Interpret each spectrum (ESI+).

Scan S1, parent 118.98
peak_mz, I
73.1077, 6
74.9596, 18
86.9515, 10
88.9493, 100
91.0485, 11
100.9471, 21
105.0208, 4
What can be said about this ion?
Likely inorganic or metal-containing ion. Eluted at 79 s.

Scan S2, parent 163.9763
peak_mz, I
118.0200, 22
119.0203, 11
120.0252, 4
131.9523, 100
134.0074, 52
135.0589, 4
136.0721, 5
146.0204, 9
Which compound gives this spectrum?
Likely inorganic or metal-containing ion. This scan alone may not settle the call. Eluted at 79 s.

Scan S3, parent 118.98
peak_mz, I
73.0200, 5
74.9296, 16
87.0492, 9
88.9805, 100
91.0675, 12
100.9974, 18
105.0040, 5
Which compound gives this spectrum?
Likely inorganic or metal-containing ion. This scan alone may not settle the call. Eluted at 80 s.

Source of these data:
MS platform: LTQ Orbitrap Velos (Thermo Scientific)
Preparation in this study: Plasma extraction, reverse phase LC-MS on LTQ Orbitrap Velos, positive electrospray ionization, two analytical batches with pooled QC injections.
Run type: pooled QC
Study: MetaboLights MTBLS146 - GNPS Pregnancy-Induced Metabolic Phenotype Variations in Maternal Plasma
Keywords: Homo sapiens
Repository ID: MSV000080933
